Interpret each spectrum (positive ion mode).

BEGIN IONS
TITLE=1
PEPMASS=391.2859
82.955 8
133.102 10 C10H13+
149.024 100 C8H5O3+
150.029 12
151.100 7
161.131 13 C12H17+
171.013 12
180.917 7
193.174 10
241.177 10 C14H25O3+ (loss of C10H14O)
244.846 8
247.110 7
388.393 10
389.252 30
389.324 7
END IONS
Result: [M+H]+ of C24H38O4; a weak lead is Dioctyl Phthalate, CCCCCCCCOC(=O)c1ccccc1C(=O)OCCCCCCCC or something close to it. Class: Benzene and substituted derivatives. RT 9.9 min.

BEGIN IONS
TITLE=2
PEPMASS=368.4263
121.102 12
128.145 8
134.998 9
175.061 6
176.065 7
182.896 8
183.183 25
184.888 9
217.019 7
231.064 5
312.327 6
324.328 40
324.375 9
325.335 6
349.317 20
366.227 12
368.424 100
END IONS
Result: Best ion formula, uncertain: C25H54N+. This scan alone may not settle the call. RT 10.1 min.

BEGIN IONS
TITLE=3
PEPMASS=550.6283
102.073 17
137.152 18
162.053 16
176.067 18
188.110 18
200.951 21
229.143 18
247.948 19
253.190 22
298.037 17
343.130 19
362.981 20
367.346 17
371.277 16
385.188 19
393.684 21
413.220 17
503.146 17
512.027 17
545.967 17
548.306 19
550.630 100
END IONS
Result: Best ion formula, uncertain: C38H80N+. Much of the strong signal is not assigned to this ion. RT 10.3 min.

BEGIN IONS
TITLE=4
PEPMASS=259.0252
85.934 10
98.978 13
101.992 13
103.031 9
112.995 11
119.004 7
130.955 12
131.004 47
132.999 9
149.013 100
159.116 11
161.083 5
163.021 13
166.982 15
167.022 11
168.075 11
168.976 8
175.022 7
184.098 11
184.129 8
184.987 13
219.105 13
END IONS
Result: Likely metal adduct ion. RT 7.0 min.

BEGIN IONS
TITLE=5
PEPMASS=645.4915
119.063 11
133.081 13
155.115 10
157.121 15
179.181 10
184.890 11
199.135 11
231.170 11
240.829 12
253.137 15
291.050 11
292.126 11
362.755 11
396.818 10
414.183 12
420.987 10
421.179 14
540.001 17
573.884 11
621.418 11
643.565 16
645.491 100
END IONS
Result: Best ion formula, uncertain: C34H70NaO9+. This ion alone may not settle the call. Much of the strong signal is not assigned to this ion. RT 10.0 min.

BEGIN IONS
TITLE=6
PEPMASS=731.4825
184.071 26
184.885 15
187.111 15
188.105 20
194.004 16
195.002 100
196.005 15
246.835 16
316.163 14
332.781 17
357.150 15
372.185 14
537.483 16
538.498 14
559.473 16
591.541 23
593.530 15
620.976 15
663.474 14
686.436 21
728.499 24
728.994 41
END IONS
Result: Best ion formula, uncertain: C37H73NaO10P+. RT 9.4 min.

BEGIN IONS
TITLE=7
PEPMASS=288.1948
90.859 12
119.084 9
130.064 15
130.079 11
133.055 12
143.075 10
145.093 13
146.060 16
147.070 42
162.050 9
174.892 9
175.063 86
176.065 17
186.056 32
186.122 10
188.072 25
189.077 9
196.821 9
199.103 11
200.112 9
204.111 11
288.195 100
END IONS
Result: Ion formula C18H26NO2+; adduct and structure open. RT 9.7 min.

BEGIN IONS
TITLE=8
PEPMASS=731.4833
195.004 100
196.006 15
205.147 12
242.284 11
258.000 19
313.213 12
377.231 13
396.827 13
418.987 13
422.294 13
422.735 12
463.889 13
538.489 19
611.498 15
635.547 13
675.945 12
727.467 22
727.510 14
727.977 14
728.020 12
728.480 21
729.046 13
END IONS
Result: Best ion formula, uncertain: C37H73NaO10P+. RT 10.2 min.

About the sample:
Mass spectrometer: maXis
Run type: blank
Title: CF Strains Todd Hewitt Agar
